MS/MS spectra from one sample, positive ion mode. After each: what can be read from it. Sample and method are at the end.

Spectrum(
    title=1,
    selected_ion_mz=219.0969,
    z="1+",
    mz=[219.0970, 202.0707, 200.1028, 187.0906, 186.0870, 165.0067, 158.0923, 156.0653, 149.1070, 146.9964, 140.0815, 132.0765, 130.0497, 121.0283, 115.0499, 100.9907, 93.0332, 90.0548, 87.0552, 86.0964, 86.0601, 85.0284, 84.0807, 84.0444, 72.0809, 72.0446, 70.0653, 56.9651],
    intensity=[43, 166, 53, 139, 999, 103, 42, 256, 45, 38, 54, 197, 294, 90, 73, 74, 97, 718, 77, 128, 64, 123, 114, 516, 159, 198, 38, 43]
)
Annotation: Losses from the precursor: NH3 to 202.0707, C5H7NO3 to 90.0548. Likely formula C8H14N2O5 ([M+H]+, ion C8H15N2O5+). Confidence 0.97. RT 0.3 min.
Candidates for C8H14N2O5 [M+H]+, with the chance of each: CC(NC(=O)CCC(N)C(=O)O)C(=O)O (0.26); gamma-glutamyl-beta-alanine, NC(CCC(=O)NCCC(=O)O)C(=O)O (0.13); something else (0.61)

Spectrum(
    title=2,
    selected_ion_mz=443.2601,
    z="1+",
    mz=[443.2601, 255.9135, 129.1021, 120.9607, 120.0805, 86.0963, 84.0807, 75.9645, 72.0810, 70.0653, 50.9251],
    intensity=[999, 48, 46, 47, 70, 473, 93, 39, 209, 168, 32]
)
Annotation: Low-mass fragments fit 129.1021 C6H13N2O+, 120.0805 C8H10N+, 86.0963 C5H12N+, 84.0807 C5H10N+, 72.0810 C4H10N+, 70.0653 C4H8N+. Commonly read as 86.0963 (leucine or isoleucine immonium), 84.0807 (lysine or pipecolate immonium), 70.0653 (proline immonium), though other structures fit. Formula candidates: C19H35N6O6+, score 0.31. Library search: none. RT 3.3 min.

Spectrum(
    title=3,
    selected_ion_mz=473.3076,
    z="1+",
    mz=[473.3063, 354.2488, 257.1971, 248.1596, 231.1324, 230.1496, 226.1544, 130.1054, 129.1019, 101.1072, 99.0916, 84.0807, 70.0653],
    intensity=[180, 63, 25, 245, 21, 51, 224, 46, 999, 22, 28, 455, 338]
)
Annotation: Low-mass fragments fit 129.1019 C6H13N2O+, 84.0807 C5H10N+, 70.0653 C4H8N+. Commonly read as 84.0807 (lysine or pipecolate immonium), 70.0653 (proline immonium), though other structures fit. Formula candidates: C21H41N6O6+, score 0.21. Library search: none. RT 2.0 min.

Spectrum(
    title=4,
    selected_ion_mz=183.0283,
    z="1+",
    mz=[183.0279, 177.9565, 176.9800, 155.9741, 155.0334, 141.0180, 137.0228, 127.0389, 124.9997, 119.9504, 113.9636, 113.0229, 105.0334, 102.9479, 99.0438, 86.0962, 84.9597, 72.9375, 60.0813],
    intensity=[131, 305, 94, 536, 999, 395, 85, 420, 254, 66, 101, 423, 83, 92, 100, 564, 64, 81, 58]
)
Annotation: Losses from the precursor: CO to 155.0334, C2H2O to 141.0180. Low-mass fragments fit 141.0180 C6H5O4+, 127.0389 C6H7O3+, 113.0229 C5H5O3+. No confident formula. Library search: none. RT 0.8 min.

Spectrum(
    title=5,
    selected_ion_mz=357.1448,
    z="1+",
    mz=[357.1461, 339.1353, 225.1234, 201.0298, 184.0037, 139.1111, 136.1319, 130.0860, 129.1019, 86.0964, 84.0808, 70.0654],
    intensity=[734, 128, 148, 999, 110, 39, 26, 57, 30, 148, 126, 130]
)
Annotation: Losses from the precursor: H2O to 339.1353. Ion formula probably C14H26N2NaO5S+. Confidence 0.75. RT 2.8 min.

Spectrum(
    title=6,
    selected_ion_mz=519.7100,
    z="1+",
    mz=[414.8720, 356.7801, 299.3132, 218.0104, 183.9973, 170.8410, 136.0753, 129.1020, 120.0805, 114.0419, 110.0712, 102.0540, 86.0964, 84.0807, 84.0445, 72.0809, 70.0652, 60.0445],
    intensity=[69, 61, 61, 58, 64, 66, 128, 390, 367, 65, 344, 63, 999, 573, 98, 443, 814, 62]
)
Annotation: Low-mass fragments fit 136.0753 C8H10NO+, 129.1020 C6H13N2O+, 120.0805 C8H10N+, 110.0712 C5H8N3+, 86.0964 C5H12N+, 84.0807 C5H10N+, 72.0809 C4H10N+, 70.0652 C4H8N+. Commonly read as 120.0805 (phenylalanine immonium), 110.0712 (histidine immonium), 86.0964 (leucine or isoleucine immonium), though other structures fit. No confident formula. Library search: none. RT 3.5 min.

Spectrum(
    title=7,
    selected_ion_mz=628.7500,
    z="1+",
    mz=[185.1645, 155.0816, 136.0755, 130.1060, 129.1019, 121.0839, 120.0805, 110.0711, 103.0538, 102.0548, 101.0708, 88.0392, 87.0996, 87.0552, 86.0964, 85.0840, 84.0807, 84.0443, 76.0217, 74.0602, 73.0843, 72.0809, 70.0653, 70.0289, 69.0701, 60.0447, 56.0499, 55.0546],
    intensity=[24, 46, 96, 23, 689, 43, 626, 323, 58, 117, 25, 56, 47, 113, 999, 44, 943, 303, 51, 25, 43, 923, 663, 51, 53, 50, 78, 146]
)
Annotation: Low-mass fragments fit 129.1019 C6H13N2O+, 120.0805 C8H10N+, 110.0711 C5H8N3+, 86.0964 C5H12N+, 84.0807 C5H10N+, 84.0443 C4H6NO+, 72.0809 C4H10N+, 70.0653 C4H8N+. Commonly read as 120.0805 (phenylalanine immonium), 110.0711 (histidine immonium), 86.0964 (leucine or isoleucine immonium), though other structures fit. No confident formula. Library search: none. RT 3.5 min.

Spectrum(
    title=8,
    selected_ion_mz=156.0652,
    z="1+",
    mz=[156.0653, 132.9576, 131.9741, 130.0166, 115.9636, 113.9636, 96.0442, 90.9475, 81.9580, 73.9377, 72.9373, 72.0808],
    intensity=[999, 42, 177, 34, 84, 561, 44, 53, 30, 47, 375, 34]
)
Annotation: Ion formula probably C7H10NO3+. Another ion of the same compound would help confirm this. RT 2.5 min.

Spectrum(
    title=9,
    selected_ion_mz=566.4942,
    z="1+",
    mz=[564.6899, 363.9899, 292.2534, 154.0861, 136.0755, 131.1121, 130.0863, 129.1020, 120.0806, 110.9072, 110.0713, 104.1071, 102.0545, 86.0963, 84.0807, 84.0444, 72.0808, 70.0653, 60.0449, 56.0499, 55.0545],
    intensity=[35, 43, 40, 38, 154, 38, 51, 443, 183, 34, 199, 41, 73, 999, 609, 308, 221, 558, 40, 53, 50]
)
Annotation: Low-mass fragments fit 129.1020 C6H13N2O+, 120.0806 C8H10N+, 110.0713 C5H8N3+, 86.0963 C5H12N+, 84.0807 C5H10N+, 84.0444 C4H6NO+, 72.0808 C4H10N+, 70.0653 C4H8N+. Commonly read as 120.0806 (phenylalanine immonium), 110.0713 (histidine immonium), 86.0963 (leucine or isoleucine immonium), though other structures fit. No confident formula. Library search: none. RT 3.5 min.

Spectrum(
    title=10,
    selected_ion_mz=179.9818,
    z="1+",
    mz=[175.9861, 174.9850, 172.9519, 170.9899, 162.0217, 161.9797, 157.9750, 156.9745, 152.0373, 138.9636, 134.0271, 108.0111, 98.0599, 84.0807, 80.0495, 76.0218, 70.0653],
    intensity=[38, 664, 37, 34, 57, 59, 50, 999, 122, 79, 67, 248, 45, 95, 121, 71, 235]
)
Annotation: Likely inorganic or metal-containing ion. This scan alone may not settle the call. Confidence 0.78. RT 0.3 min.

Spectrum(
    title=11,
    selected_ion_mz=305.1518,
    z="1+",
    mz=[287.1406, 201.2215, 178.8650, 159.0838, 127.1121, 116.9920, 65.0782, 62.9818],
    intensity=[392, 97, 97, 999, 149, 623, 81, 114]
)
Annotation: Losses from the precursor: H2O to 287.1406. Likely formula C13H24N2O4S ([M+H]+, ion C13H25N2O4S+). Class: Carboxylic acids and derivatives. This scan alone may not settle the call. Confidence 0.85. RT 3.1 min.
Candidates for C13H24N2O4S [M+H]+, with the chance of each: CCCCCC(=O)CCSCC(N)C(=O)NCC(=O)O (in silico) (0.18); something else (0.82)

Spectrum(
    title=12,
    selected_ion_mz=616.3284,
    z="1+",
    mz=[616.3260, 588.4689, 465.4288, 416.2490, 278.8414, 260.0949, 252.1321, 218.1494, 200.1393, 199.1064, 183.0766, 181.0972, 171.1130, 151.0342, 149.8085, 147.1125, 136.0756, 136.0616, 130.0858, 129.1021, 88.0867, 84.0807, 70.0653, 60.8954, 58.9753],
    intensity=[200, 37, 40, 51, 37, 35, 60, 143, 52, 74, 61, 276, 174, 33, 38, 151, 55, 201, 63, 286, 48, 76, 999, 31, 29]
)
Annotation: Low-mass fragments fit 171.1130 C8H15N2O2+, 147.1125 C6H15N2O2+, 136.0756 C8H10NO+, 136.0616 C5H6N5+, 130.0858 C6H12NO2+, 129.1021 C6H13N2O+, 84.0807 C5H10N+, 70.0653 C4H8N+. Commonly read as 136.0616 (protonated adenine), 70.0653 (proline immonium), though other structures fit. No confident formula. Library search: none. RT 0.5 min.

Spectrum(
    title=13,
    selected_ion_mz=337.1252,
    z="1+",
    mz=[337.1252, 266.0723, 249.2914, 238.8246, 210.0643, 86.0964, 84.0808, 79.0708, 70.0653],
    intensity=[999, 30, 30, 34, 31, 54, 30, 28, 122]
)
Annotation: Low-mass fragments fit 86.0964 C5H12N+, 84.0808 C5H10N+, 70.0653 C4H8N+. Commonly read as 86.0964 (leucine or isoleucine immonium), 84.0808 (lysine or pipecolate immonium), 70.0653 (proline immonium), though other structures fit. No confident formula. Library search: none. RT 2.7 min.

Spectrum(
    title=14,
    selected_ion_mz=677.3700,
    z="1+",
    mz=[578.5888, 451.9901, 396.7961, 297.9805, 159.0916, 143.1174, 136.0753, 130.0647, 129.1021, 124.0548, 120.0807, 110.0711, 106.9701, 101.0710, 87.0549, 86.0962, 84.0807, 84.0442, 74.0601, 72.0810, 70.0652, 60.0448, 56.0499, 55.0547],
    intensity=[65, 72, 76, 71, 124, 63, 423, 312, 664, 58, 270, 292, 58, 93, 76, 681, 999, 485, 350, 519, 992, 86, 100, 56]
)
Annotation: Low-mass fragments fit 136.0753 C8H10NO+, 129.1021 C6H13N2O+, 86.0962 C5H12N+, 84.0807 C5H10N+, 84.0442 C4H6NO+, 74.0601 C3H8NO+, 72.0810 C4H10N+, 70.0652 C4H8N+. Commonly read as 136.0753 (tyrosine immonium), 86.0962 (leucine or isoleucine immonium), 84.0807 (lysine or pipecolate immonium), though other structures fit. Formula candidates: C29H53N6O12+, score 0.12. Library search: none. RT 3.4 min.

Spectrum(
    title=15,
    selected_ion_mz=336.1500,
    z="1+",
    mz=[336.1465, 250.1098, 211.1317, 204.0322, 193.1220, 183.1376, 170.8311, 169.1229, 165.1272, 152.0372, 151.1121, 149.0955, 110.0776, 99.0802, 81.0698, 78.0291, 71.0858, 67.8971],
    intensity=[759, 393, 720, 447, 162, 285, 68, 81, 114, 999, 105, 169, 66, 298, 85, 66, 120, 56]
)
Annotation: Low-mass fragments fit 99.0802 C6H11O+, 81.0698 C6H9+, 71.0858 C5H11+. Formula candidates: C17H20F2N3O2+, score 0.09. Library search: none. RT 3.3 min.

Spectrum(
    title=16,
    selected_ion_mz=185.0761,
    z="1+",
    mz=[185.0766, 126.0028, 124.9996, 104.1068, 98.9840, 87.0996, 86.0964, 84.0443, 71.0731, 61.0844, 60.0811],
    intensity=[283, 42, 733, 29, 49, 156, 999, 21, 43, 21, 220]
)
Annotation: [M]+ of C5H15NO4P: Phosphocholine, C[N+](C)(C)CCOP(=O)([O-])O. What was isolated is the M+1 isotope of that ion. Confidence 0.90. RT 0.4 min.

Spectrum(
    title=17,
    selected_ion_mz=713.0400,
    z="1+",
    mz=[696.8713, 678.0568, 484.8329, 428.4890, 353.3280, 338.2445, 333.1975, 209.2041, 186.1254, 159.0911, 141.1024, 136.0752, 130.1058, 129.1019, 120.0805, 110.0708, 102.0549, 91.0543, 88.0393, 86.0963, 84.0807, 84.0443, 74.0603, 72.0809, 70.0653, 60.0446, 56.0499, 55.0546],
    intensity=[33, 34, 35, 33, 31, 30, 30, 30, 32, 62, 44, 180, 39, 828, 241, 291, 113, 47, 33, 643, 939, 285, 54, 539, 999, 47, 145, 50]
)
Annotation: Low-mass fragments fit 129.1019 C6H13N2O+, 120.0805 C8H10N+, 110.0708 C5H8N3+, 86.0963 C5H12N+, 84.0807 C5H10N+, 84.0443 C4H6NO+, 72.0809 C4H10N+, 70.0653 C4H8N+. Commonly read as 120.0805 (phenylalanine immonium), 110.0708 (histidine immonium), 86.0963 (leucine or isoleucine immonium), though other structures fit. No confident formula. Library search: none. RT 3.4 min.

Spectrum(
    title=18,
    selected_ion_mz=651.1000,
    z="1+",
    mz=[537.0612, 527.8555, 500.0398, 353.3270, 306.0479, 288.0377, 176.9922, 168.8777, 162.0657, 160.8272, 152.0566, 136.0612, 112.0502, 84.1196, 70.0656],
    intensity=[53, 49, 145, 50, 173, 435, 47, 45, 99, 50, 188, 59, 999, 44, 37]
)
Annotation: Low-mass fragments fit 136.0612 C5H6N5+, 112.0502 C4H6N3O+. No confident formula. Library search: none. RT 0.4 min.

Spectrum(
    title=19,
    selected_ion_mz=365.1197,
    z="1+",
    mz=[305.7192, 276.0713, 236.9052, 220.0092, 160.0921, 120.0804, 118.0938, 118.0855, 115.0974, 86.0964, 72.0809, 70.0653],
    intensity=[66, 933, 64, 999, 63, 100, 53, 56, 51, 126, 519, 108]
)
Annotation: Low-mass fragments fit 120.0804 C8H10N+, 118.0855 C5H12NO2+, 115.0974 C4H11N4+, 86.0964 C5H12N+, 72.0809 C4H10N+, 70.0653 C4H8N+. Formula candidates: C14H17N6O6+, score 0.37. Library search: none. RT 3.0 min.

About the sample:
Source: Mus musculus
Instrument: Q Exactive
Preparation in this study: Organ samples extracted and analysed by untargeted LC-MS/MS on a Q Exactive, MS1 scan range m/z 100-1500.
Sample: sex: female; material: thymus
Study: ABX 3D Mouse Plates 22-28
Repository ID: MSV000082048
